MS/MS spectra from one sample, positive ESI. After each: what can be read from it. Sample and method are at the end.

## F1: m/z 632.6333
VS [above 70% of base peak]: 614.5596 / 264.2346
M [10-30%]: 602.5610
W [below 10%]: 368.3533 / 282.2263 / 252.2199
Ion formula C42H82NO2+; adduct and structure open. A better scan would help confirm this. Some main peaks are unassigned, so the spectrum may be mixed. It comes off at 25.3 min.

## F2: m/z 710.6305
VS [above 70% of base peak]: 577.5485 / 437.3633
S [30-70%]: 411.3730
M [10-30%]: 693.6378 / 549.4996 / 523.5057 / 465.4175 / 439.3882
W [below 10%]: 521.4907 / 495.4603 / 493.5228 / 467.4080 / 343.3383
Ion formula C43H84NO6+; adduct and structure open. A better scan would help confirm this. It comes off at 25.4 min.

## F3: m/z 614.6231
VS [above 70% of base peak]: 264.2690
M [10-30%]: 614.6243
Likely the lipid Cer 42:1;O2 (C42H83NO3, [M+H-2H2O]+). Confidence 0.88. It comes off at 25.4 min.
Annotated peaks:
- 614.6243: C42H80NO+ (precursor)
- 264.2690: C18H34N+

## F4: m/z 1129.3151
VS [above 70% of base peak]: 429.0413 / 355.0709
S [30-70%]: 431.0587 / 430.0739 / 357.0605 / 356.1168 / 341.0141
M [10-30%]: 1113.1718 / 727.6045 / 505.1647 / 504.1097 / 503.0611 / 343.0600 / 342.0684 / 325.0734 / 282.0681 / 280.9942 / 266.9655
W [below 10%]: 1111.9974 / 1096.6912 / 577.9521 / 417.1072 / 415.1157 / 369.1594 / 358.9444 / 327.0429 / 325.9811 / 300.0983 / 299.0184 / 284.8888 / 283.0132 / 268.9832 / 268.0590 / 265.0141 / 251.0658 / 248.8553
Likely siloxane background ion. A better scan would help confirm this. Confidence 0.93. It comes off at 25.4 min.

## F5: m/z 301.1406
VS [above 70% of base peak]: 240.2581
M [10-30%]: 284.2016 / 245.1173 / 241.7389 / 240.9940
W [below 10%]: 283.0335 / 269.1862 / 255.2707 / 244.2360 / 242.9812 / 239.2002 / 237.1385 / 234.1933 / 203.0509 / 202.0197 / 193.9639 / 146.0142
Best ion formula, uncertain: C16H22NaO4+. A better scan would help confirm this. Some main peaks are unassigned, so the spectrum may be mixed. It comes off at 25.5 min.

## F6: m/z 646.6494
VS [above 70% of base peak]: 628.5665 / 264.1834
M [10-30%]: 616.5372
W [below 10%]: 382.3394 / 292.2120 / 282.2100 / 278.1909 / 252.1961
Ion formula C43H84NO2+; adduct and structure open. A better scan would help confirm this. Some main peaks are unassigned, so the spectrum may be mixed. It comes off at 25.7 min.

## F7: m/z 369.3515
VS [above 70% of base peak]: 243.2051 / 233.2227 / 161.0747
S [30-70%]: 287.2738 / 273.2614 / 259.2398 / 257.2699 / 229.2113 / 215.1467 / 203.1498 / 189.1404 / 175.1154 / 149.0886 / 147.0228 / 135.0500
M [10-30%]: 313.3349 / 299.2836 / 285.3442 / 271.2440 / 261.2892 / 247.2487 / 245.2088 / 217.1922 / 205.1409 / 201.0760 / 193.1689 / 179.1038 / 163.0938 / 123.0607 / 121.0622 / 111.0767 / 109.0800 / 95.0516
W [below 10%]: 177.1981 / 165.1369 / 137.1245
Ion formula C27H45+; adduct and structure open. A better scan would help confirm this. Some main peaks are unassigned, so the spectrum may be mixed. It comes off at 25.7 min.

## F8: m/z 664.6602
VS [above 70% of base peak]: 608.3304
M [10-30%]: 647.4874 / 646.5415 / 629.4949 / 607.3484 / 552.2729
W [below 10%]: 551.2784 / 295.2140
Best ion formula, uncertain: C43H86NO3+. A better scan would help confirm this. Some main peaks are unassigned, so the spectrum may be mixed. It comes off at 25.7 min.

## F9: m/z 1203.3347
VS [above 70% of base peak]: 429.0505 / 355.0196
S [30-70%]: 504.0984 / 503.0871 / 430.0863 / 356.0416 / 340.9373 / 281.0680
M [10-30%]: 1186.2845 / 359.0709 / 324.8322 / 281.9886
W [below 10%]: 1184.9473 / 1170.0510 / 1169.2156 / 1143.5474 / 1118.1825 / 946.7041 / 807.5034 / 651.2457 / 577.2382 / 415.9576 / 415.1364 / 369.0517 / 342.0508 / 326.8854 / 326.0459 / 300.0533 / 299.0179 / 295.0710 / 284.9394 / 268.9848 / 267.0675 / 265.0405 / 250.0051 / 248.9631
Likely siloxane background ion. A better scan would help confirm this. Confidence 0.93. It comes off at 25.8 min.

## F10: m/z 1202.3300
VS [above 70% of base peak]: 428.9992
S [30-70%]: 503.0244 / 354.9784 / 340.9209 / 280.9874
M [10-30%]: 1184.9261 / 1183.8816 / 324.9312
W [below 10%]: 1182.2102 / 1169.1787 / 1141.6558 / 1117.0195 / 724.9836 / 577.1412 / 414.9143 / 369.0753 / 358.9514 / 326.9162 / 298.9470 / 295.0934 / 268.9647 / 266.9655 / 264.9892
Likely siloxane background ion. A better scan would help confirm this. Confidence 0.93. It comes off at 25.8 min.

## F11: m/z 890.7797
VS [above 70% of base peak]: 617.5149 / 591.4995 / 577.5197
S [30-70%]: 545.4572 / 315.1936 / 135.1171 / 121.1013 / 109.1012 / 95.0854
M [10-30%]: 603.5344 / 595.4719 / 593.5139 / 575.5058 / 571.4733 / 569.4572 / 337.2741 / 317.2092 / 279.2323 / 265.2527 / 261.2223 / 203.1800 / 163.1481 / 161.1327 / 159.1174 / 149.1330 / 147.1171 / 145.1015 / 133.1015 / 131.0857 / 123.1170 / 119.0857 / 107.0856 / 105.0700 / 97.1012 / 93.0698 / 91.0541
Best ion formula, uncertain: C55H104NO7+. It comes off at 25.9 min.
Annotated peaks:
- 617.5149: C39H69O5+
- 603.5344: C39H71O4+
- 593.5139: C37H69O5+
- 591.4995: C37H67O5+
- 577.5197: C37H69O4+
- 575.5058: C37H67O4+
- 545.4572: C35H61O4+
- 337.2741: C21H37O3+
- 279.2323: C18H31O2+
- 265.2527: C18H33O+
- 261.2223: C18H29O+
- 203.1800: C15H23+
- 163.1481: C12H19+
- 161.1327: C12H17+
- 159.1174: C12H15+
- 149.1330: C11H17+
- 147.1171: C11H15+
- 145.1015: C11H13+
- 135.1171: C10H15+
- 133.1015: C10H13+
- 131.0857: C10H11+
- 123.1170: C9H15+
- 121.1013: C9H13+
- 119.0857: C9H11+
- 109.1012: C8H13+
- 107.0856: C8H11+
- 105.0700: C8H9+
- 97.1012: C7H13+
- 95.0854: C7H11+
- 93.0698: C7H9+
- 91.0541: C7H7+

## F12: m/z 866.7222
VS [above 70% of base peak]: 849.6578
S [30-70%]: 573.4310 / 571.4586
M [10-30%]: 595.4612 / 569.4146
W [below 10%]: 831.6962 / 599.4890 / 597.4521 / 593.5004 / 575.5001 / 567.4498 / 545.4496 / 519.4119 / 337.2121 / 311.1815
Best ion formula, uncertain: C55H96NO6+. Some main peaks are unassigned, so the spectrum may be mixed. It comes off at 26.0 min.

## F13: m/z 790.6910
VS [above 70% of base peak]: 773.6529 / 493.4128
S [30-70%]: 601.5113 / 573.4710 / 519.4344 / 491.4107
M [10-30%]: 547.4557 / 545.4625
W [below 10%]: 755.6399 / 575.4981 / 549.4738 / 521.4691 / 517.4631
Ion formula C49H92NO6+; adduct and structure open. It comes off at 26.1 min.

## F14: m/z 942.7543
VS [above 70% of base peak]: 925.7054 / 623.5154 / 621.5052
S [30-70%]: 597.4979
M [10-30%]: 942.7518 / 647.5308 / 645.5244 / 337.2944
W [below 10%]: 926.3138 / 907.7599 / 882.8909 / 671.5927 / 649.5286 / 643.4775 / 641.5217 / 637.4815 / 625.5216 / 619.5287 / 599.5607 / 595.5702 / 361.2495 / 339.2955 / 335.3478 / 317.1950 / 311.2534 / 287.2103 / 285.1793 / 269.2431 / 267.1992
Best ion formula, uncertain: C61H100NO6+. A better scan would help confirm this. It comes off at 26.2 min.

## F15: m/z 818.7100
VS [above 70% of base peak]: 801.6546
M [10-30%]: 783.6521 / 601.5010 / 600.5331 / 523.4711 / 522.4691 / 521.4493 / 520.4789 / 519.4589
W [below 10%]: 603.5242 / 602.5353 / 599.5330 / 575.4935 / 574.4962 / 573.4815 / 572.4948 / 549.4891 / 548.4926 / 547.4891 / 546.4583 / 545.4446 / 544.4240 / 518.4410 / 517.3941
Best ion formula, uncertain: C51H94NO6+. What was isolated is the M+2 isotope of that ion. It comes off at 26.2 min.

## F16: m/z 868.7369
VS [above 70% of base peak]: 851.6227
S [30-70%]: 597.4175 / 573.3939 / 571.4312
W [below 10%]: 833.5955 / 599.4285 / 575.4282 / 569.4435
Ion formula C55H98NO6+; adduct and structure open. A better scan would help confirm this. Some main peaks are unassigned, so the spectrum may be mixed. It comes off at 26.3 min.

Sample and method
Mass spectrometer: LTQ Velos ETD
Study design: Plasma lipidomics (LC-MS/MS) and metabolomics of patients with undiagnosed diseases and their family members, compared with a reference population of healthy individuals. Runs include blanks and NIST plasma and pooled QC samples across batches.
Method: LC-MS/MS lipidomics, positive mode
Run type: pooled QC
Title: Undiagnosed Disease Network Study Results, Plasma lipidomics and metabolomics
